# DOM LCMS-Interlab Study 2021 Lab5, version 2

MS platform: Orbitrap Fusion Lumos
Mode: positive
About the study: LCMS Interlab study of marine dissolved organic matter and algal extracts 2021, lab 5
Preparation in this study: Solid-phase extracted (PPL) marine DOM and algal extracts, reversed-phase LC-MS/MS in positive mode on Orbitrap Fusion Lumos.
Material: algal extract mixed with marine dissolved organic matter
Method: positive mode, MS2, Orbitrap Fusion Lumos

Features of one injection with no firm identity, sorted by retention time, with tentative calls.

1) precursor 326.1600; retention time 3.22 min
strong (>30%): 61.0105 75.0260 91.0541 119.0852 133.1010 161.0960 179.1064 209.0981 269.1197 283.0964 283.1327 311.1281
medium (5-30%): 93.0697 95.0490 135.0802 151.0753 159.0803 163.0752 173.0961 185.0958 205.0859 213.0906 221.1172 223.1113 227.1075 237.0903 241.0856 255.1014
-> Ion formula probably C16H24NO6+. A better scan would help confirm this.
Fragment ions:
  91.0541 C7H7+
  93.0697 C7H9+
  95.0490 C6H7O+
  119.0852 C9H11+
  133.1010 C10H13+
  135.0802 C9H11O+
  151.0753 C9H11O2+
  159.0803 C11H11O+
  161.0960 C11H13O+
  163.0752 C10H11O2+
  173.0961 C12H13O+
  179.1064 C11H15O2+
  185.0958 C13H13O+
  205.0859 C12H13O3+
  213.0906 C14H13O2+
  221.1172 C13H17O3+
  237.0903 C16H13O2+ (H11NO4 lost)
  241.0856 C15H13O3+ (CH11NO3 lost)
  255.1014 C16H15O3+ (H9NO3 lost)

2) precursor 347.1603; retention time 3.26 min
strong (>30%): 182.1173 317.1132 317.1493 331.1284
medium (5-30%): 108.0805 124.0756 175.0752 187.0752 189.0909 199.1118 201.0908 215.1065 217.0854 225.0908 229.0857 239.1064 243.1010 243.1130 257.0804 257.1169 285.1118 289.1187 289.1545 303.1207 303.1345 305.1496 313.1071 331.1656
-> C18H23N2O5+; most likely C18H22N2O5 as [M+H]+. No structure assigned. A better scan would help confirm this.
Fragment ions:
  108.0805 C7H10N+
  124.0756 C7H10NO+
  175.0752 C11H11O2+
  182.1173 C10H16NO2+
  187.0752 C12H11O2+
  189.0909 C12H13O2+
  199.1118 C14H15O+
  201.0908 C13H13O2+
  215.1065 C14H15O2+
  217.0854 C13H13O3+
  225.0908 C15H13O2+
  229.0857 C14H13O3+
  239.1064 C16H15O2+
  243.1010 C15H15O3+
  243.1130 C14H15N2O2+
  257.0804 C15H13O4+ (C3H10N2O lost)
  257.1169 C16H17O3+ (C2H6N2O2 lost)
  285.1118 C17H17O4+ (CH6N2O lost)
  289.1187 C15H17N2O4+ (C3H6O lost)
  289.1545 C16H21N2O3+ (C2H2O2 lost)
  305.1496 C16H21N2O4+ (C2H2O lost)
  317.1132 C16H17N2O5+ (C2H6 lost)
  317.1493 C17H21N2O4+ (CH2O lost)
  331.1284 C17H19N2O5+ (CH4 lost)

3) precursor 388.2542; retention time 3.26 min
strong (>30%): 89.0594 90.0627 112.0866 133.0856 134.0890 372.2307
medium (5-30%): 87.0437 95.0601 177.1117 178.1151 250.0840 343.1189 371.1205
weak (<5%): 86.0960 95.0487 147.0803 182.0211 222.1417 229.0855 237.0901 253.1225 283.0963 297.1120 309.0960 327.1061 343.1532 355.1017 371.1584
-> [M+NH4]+ of C16H34O9, probably Octaethylene glycol, OCCOCCOCCOCCOCCOCCOCCOCCO. Much of the strong signal is not assigned to this ion.

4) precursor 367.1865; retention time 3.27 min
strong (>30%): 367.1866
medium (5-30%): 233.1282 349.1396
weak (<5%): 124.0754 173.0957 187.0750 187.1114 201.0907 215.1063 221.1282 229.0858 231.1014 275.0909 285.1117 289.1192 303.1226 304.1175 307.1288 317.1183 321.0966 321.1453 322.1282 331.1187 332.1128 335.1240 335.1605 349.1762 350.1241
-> Ion formula probably C18H27N2O6+. Another ion of the same compound would help confirm this.
Fragment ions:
  124.0754 C7H10NO+
  173.0957 C12H13O+
  187.0750 C12H11O2+
  187.1114 C13H15O+
  201.0907 C13H13O2+
  215.1063 C14H15O2+
  221.1282 C12H17N2O2+
  231.1014 C14H15O3+
  233.1282 C13H17N2O2+
  275.0909 C15H15O5+ (C3H12N2O lost)
  285.1117 C17H17O4+ (CH10N2O2 lost)
  303.1226 C17H19O5+ (CH8N2O lost)
  304.1175 C16H18NO5+ (C2H9NO lost)
  307.1288 C15H19N2O5+ (C3H8O lost)
  322.1282 C16H20NO6+ (C2H7N lost)
  335.1605 C17H23N2O5+ (CH4O lost)
  349.1762 C18H25N2O5+ (H2O lost)
  367.1866 C18H27N2O6+ (precursor)

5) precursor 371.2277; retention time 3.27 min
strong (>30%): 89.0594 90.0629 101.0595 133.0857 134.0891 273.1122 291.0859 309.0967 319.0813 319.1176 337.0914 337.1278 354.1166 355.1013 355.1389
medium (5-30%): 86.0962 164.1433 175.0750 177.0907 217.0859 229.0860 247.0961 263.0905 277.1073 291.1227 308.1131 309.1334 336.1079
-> Fragments with one fitting formula: 164.1433 C11H18N+, 133.0857 C6H13O3+, 101.0595 C5H9O2+, 89.0594 C4H9O2+, 86.0962 C5H12N+.

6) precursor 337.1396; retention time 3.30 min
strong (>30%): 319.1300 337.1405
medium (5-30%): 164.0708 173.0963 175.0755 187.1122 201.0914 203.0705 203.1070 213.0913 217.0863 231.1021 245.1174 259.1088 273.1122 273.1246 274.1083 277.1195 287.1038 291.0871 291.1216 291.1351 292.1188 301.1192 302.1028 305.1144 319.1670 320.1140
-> Ion formula C16H21N2O6+; adduct and structure open. A better scan would help confirm this.

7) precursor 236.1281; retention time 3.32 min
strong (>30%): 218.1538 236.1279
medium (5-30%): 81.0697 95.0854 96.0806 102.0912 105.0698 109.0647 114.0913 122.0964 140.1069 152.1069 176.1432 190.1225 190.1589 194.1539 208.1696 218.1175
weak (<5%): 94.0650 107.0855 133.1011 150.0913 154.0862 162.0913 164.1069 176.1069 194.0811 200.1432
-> Ion formula C13H18NO3+; adduct and structure open.

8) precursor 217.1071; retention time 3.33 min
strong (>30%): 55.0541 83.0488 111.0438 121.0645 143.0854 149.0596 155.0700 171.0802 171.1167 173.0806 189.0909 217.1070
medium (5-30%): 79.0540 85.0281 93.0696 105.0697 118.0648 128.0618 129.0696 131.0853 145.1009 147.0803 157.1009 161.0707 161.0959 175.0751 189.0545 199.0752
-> Ion formula probably C10H17O5+.
Fragment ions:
  55.0541 C4H7+
  79.0540 C6H7+
  83.0488 C5H7O+
  85.0281 C4H5O2+
  93.0696 C7H9+
  105.0697 C8H9+
  111.0438 C6H7O2+
  121.0645 C8H9O+ (C2H8O4 lost)
  128.0618 C10H8+•
  149.0596 C9H9O2+ (CH8O3 lost)
  155.0700 C8H11O3+ (C2H6O2 lost)
  173.0806 C8H13O4+ (C2H4O lost)
  217.1070 C10H17O5+ (precursor)
Ranked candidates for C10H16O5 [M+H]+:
  Lactone G (AA-DEG), O=C1CCCCC(=O)OCCOCCO1 0.10
  something else 0.90

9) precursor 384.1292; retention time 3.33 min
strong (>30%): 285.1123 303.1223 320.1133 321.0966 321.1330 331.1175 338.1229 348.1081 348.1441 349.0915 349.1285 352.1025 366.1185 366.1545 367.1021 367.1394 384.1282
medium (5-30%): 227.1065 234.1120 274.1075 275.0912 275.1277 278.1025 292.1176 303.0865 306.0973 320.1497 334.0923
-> Ion formula probably C17H22NO9+.
Fragment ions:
  227.1065 C15H15O2+
  234.1120 C13H16NO3+
  274.1075 C15H16NO4+
  275.0912 C15H15O5+
  275.1277 C16H19O4+
  278.1025 C14H16NO5+
  292.1176 C15H18NO5+ (C2H4O4 lost)
  303.0865 C16H15O6+ (CH7NO3 lost)
  306.0973 C15H16NO6+ (C2H6O3 lost)
  320.1133 C16H18NO6+ (CH2O2 + H2O lost)
  321.0966 C16H17O7+ (CH5NO2 lost)
  334.0923 C16H16NO7+ (CH6O2 lost)
  338.1229 C16H20NO7+ (CH2O2 lost)
  348.1081 C17H18NO7+ (2 H2O lost)
  349.0915 C17H17O8+ (H2O + NH3 lost)
  352.1025 C16H18NO8+ (CH4O lost)
  366.1185 C17H20NO8+ (H2O lost)
  367.1021 C17H19O9+ (NH3 lost)
  384.1282 C17H22NO9+ (precursor)

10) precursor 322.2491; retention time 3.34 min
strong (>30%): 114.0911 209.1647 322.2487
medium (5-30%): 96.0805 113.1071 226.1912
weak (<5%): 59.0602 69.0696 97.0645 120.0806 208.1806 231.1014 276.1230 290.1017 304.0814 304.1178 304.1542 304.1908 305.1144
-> Ion formula probably C18H32N3O2+.
Fragment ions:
  69.0696 C5H9+
  96.0805 C6H10N+
  113.1071 C6H13N2+
  114.0911 C6H12NO+
  209.1647 C12H21N2O+
  226.1912 C12H24N3O+ (C6H8O lost)
  322.2487 C18H32N3O2+ (precursor)

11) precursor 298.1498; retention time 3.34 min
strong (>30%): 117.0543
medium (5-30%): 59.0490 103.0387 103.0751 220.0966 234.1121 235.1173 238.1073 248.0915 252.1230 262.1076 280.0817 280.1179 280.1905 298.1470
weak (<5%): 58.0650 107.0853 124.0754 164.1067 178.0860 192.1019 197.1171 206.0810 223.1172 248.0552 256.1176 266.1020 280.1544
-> Ion formula probably C11H24NO8+. The call may need more than this one scan.
Fragment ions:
  59.0490 C3H7O+
  103.0387 C4H7O3+
  103.0751 C5H11O2+
  117.0543 C5H9O3+
  178.0860 C10H12NO2+
  223.1172 C9H19O6+ (C2H5NO2 lost)
  235.1173 C10H19O6+ (CH5NO2 lost)
  298.1470 C11H24NO8+ (precursor)

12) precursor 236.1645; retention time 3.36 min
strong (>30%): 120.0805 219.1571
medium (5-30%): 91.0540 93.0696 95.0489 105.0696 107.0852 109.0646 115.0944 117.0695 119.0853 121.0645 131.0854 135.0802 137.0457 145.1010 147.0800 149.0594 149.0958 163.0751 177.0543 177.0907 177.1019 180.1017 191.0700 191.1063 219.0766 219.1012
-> C14H22NO2+; most likely C14H21NO2 as [M+H]+. No structure assigned.
Fragment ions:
  91.0540 C7H7+
  93.0696 C7H9+
  95.0489 C6H7O+
  105.0696 C8H9+
  107.0852 C8H11+
  109.0646 C7H9O+
  117.0695 C9H9+
  119.0853 C9H11+
  120.0805 C8H10N+
  121.0645 C8H9O+
  131.0854 C10H11+
  135.0802 C9H11O+
  145.1010 C11H13+ (C3H9NO2 lost)
  147.0800 C10H11O+ (C4H11NO lost)
  149.0594 C9H9O2+ (C5H13N lost)
  149.0958 C10H13O+ (C4H9NO lost)
  163.0751 C10H11O2+ (C4H11N lost)
  177.0907 C11H13O2+ (C3H9N lost)
  180.1017 C10H14NO2+ (C4H8 lost)
  191.1063 C12H15O2+ (C2H7N lost)

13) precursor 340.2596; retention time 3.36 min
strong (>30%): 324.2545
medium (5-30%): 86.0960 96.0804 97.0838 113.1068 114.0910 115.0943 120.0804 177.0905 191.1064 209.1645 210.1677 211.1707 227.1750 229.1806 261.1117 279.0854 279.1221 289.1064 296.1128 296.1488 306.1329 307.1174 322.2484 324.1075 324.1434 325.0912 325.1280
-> Ion formula C18H34N3O3+; adduct and structure open. A better scan would help confirm this. Much of the strong signal is not assigned to this ion.

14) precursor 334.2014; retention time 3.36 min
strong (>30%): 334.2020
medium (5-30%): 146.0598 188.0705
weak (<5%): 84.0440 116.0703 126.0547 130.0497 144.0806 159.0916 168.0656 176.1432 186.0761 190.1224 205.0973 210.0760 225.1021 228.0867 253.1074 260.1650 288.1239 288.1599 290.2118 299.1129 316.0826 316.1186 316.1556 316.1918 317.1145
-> C19H28NO4+; most likely C19H27NO4 as [M+H]+. No structure assigned.
Fragment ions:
  84.0440 C4H6NO+
  116.0703 C5H10NO2+
  130.0497 C5H8NO3+
  144.0806 C10H10N+
  146.0598 C9H8NO+
  168.0656 C8H10NO3+
  176.1432 C12H18N+
  186.0761 C8H12NO4+
  188.0705 C11H10NO2+
  190.1224 C12H16NO+
  210.0760 C10H12NO4+
  334.2020 C19H28NO4+ (precursor)

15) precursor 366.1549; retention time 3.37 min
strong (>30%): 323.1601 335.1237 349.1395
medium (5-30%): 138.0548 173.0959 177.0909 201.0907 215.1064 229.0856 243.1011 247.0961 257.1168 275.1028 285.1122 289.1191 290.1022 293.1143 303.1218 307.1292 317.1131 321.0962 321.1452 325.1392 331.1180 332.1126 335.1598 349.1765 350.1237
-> Ion formula C18H24NO7+; adduct and structure open. Much of the strong signal is not assigned to this ion.

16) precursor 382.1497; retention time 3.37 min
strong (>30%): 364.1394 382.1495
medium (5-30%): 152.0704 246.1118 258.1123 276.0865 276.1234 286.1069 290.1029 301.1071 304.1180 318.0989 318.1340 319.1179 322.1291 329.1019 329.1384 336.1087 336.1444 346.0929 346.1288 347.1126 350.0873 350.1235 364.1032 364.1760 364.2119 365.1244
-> Ion formula probably C18H24NO8+.
Fragment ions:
  152.0704 C8H10NO2+
  246.1118 C14H16NO3+
  258.1123 C15H16NO3+
  276.0865 C14H14NO5+
  276.1234 C15H18NO4+
  286.1069 C16H16NO4+ (C2H8O4 lost)
  301.1071 C17H17O5+ (CH7NO3 lost)
  304.1180 C16H18NO5+ (C2H6O3 lost)
  318.1340 C17H20NO5+ (CH2O2 + H2O lost)
  319.1179 C17H19O6+ (CH5NO2 lost)
  329.1019 C18H17O6+ (2 H2O + NH3 lost)
  336.1444 C17H22NO6+ (CH2O2 lost)
  346.1288 C18H20NO6+ (2 H2O lost)
  347.1126 C18H19O7+ (H2O + NH3 lost)
  350.1235 C17H20NO7+ (CH4O lost)
  364.1394 C18H22NO7+ (H2O lost)
  382.1495 C18H24NO8+ (precursor)

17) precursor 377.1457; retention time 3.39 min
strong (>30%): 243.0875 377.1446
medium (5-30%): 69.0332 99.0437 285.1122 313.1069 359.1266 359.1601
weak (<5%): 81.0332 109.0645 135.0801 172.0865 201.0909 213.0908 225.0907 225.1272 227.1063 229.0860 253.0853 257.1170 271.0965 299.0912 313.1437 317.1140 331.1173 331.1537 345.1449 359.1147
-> [M+H]+ of C17H20N4O6; best candidate, uncertain: Riboflavin, Cc1cc2nc3c(=O)[nH]c(=O)nc-3n(CC(O)C(O)C(O)CO)c2cc1C. Likely class: Pteridines and derivatives.
Fragment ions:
  69.0332 C4H5O+
  99.0437 C5H7O2+
  109.0645 C7H9O+
  172.0865 C10H10N3+
  201.0909 C13H13O2+
  213.0908 C14H13O2+
  225.0907 C15H13O2+
  227.1063 C15H15O2+
  229.0860 C14H13O3+
  243.0875 C12H11N4O2+
  377.1446 C17H21N4O6+ (precursor)
Ranked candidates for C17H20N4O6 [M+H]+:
  Riboflavin, Cc1cc2nc3c(=O)[nH]c(=O)nc-3n(CC(O)C(O)C(O)CO)c2cc1C 0.61
  Cc1ccc2c(nc3c(=O)[nH]c(=O)nc-3n2CC(O)C(O)C(O)CO)c1C 0.05
  C=c1nc2c(c(=O)[nH]1)=Nc1cc(C)c(O)cc1N2CC(O)C(O)C(O)CO 0.03
  something else 0.31

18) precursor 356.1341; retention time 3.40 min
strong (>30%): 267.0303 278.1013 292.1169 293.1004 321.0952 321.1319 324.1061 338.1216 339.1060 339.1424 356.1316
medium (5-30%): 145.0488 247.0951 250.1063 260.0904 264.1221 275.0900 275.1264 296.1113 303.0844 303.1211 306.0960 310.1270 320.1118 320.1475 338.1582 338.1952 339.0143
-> C16H22NO8+; most likely C16H21NO8 as [M+H]+. No structure assigned.

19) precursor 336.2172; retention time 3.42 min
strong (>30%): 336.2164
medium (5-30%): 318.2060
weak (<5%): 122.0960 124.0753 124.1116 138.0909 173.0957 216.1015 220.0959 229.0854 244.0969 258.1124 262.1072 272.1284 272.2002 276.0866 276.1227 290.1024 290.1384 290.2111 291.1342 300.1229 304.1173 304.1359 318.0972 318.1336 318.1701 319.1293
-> Ion formula probably C19H30NO4+.
